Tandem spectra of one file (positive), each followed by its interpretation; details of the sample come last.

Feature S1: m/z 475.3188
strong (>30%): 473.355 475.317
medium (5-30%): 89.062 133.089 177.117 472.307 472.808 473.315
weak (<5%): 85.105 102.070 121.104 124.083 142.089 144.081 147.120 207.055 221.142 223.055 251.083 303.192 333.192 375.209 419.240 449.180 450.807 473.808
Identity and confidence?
Ion formula probably C27H43N2O5+. The call may need more than this one scan. Some main peaks are unassigned, so the spectrum may be mixed. Retention 436 s.

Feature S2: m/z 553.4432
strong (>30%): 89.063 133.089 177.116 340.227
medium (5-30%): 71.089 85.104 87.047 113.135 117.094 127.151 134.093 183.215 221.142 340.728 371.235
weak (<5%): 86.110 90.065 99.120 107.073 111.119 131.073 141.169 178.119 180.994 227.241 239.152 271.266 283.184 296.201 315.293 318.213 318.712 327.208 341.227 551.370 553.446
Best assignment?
Ion formula probably C28H61N2O8+. This ion alone may not settle the call. Some main peaks are unassigned, so the spectrum may be mixed. Retention 449 s.

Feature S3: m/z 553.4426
strong (>30%): 89.063 133.089 177.116 184.078 [C12H10NO+] 551.365
medium (5-30%): 71.088 [C5H11+] 85.104 90.065 99.120 104.109 111.118 [C8H15+] 127.151 131.074 144.080 [C10H10N+] 221.142 239.153 271.267 289.166 [C14H25O6+] 327.210 [C13H31N2O7+] 333.197 367.327 371.239 [C15H35N2O8+] 384.254 419.235 509.412 550.401 553.445 [precursor]
weak (<5%): 87.048 113.134 [C8H17+] 134.091 283.182 375.200 377.225
What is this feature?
Ion formula probably C28H61N2O8+. This ion alone may not settle the call. (p = 0.81). Retention 439 s.

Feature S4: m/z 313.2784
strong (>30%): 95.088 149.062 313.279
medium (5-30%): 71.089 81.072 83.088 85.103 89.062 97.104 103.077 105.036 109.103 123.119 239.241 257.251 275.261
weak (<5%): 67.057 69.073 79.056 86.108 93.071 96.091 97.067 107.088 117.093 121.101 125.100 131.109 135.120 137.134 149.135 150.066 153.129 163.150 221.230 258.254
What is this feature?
Ion formula probably C19H37O3+. This scan alone may not settle the call. Retention 471 s.

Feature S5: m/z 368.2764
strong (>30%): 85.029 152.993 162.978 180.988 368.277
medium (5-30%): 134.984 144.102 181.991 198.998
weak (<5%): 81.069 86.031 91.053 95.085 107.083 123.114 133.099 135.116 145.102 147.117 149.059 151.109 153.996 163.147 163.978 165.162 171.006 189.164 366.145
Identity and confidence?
Ion formula probably C21H38NO4+. Some main peaks are unassigned, so the spectrum may be mixed. Retention 346 s.

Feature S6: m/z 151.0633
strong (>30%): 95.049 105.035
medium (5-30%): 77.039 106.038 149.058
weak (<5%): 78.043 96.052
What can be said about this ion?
C6H7N4O+; most likely C6H6N4O as [M+H]+. No structure assigned. Some main peaks are unassigned, so the spectrum may be mixed. Retention 363 s.

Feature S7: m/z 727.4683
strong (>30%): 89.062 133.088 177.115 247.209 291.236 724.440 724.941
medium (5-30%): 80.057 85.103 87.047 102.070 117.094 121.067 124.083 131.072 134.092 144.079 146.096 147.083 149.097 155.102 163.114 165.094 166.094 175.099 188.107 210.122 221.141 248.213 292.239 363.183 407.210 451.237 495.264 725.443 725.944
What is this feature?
Ion formula probably C37H68NaO12+. This ion alone may not settle the call. Retention 418 s.

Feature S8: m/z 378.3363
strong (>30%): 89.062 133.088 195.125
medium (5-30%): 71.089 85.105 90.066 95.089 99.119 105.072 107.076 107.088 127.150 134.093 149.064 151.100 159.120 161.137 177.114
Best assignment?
Ion formula probably C22H45NNaO2+. This ion alone may not settle the call. Retention 460 s.

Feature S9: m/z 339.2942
strong (>30%): 135.118 [C10H15+] 337.109 339.295 [precursor]
medium (5-30%): 69.073 79.057 81.072 83.088 93.072 95.088 [C7H11+] 97.067 97.103 [C7H13+] 105.035 [C7H5O+] 107.086 [C8H11+] 109.103 [C8H13+] 111.118 [C8H15+] 121.103 [C9H13+] 149.135 [C11H17+] 163.078 163.152 247.246 [C18H31+ (loss of C3H8O3)] 265.258
weak (<5%): 67.057 85.102 [C6H13+] 91.057 105.071 [C8H9+] 111.082 [C7H11O+] 122.106 123.121 125.099 137.133 [C10H17+] 139.114 [C9H15O+] 150.137 151.151 153.131 165.166 [C12H21+] 177.166 [C13H21+]
Best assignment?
Ion formula probably C21H39O3+. This scan alone may not settle the call. (p = 0.87). Retention 481 s.

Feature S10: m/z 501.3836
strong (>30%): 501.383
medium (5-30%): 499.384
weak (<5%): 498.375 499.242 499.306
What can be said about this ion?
Ion formula probably C26H54NaO7+. This ion alone may not settle the call. Retention 477 s.

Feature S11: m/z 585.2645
strong (>30%): 253.131 [C11H17N4O3+] 345.142
medium (5-30%): 238.107 [C12H16NO4+] 241.131 [C10H17N4O3+] 254.136 346.144 583.248 585.266
weak (<5%): 236.105 239.112 255.140 299.137 337.103 347.147 509.212 [C31H29N2O5+ (loss of C2H8N2O)] 510.222 566.227 568.225 582.237 582.306
What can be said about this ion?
C33H37N4O6+; most likely C33H36N4O6 as [M+H]+. No structure assigned. (p = 0.90). Retention 348 s.
Structure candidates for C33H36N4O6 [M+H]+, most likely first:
C=CC1=C(C)C(=Cc2[nH]c(Cc3[nH]c(C=C4NC(=O)C(C)=C4CCC(=O)O)c(CCC(=O)O)c3C)c(C)c2C=C)NC1=O: 14%
C=CC1=C(C)C(=O)NC1=Cc1[nH]c(Cc2[nH]c(C=C3NC(=O)C(C)=C3CCC(=O)O)c(CCC(=O)O)c2C)c(C=C)c1C: 7%
C=C=c1c(C)c(O)[nH]c1=Cc1[nH]c(Cc2[nH]c(C=c3[nH]c(O)c(C)c3=CCC(=O)O)c(CCC(=O)O)c2C)c(C)c1C=C: 4%
not listed: 75%

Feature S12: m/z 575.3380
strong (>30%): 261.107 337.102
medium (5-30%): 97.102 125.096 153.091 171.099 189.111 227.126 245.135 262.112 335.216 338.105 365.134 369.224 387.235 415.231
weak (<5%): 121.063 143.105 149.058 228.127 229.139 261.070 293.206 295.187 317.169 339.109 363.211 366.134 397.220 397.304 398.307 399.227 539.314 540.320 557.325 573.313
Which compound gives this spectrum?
Ion formula probably C29H51O11+. Some main peaks are unassigned, so the spectrum may be mixed. Retention 347 s.

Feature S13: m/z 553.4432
strong (>30%): 89.063 133.089 177.116
medium (5-30%): 71.089 85.105 117.094 134.092 183.214 340.226 340.729 371.236 [C15H35N2O8+]
weak (<5%): 87.047 90.067 99.120 113.135 127.151 141.167 178.120 180.994 184.218 221.142 227.242 239.154 271.268 283.181 296.201 [C20H26NO+] 315.296 318.213 327.209 509.415 553.444 [precursor]
Which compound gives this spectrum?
Ion formula probably C28H61N2O8+. This ion alone may not settle the call. (p = 0.60). Retention 451 s.

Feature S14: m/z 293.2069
strong (>30%): 151.109 [C8H16NaO+] 293.207 [precursor]
medium (5-30%): 95.049 121.062 [C6H10NaO+] 165.123 197.009 215.019
weak (<5%): 81.069 91.054 93.071 [C7H9+] 95.084 105.033 109.063 [C5H10NaO+] 119.082 131.081 135.080 137.092 [C7H14NaO+] 145.099 149.094 [C8H14NaO+] 152.112 163.109 [C9H16NaO+] 179.000 179.135 216.018 237.143 247.203 [C15H28NaO+ (loss of CH2O2)] 267.050 275.195 285.058
Best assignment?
Ion formula probably C16H30NaO3+. This scan alone may not settle the call. (p = 0.67). Retention 376 s.

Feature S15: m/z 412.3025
strong (>30%): 85.029 [C4H5O2+] 191.178 [C14H23+] 412.304 [precursor]
medium (5-30%): 67.056 [C5H7+] 81.070 [C6H9+] 93.070 [C7H9+] 95.086 [C7H11+] 107.086 [C8H11+] 109.100 119.086 [C9H11+] 121.100 [C9H13+] 123.115 125.094 133.100 135.081 [C9H11O+] 135.115 [C10H15+] 144.103 [C7H14NO2+] 145.049 [C6H9O4+] 145.098 149.134 [C11H17+] 157.102 [C12H13+] 159.115 209.188 211.203
weak (<5%): 91.057 111.119 [C8H15+] 137.130 147.075 147.113 161.134 [C12H17+] 163.076 [C10H11O2+] 175.147 [C13H19+] 189.165 [C14H21+] 223.149 [C17H19+] 369.190 410.291
Which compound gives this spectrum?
A weak lead: CAR 16:2;O, C23H41NO5, [M+H]+. (p = 0.52). Retention 357 s.

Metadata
Organism or sample type: Homo sapiens
Acquired on: maXis
Preparation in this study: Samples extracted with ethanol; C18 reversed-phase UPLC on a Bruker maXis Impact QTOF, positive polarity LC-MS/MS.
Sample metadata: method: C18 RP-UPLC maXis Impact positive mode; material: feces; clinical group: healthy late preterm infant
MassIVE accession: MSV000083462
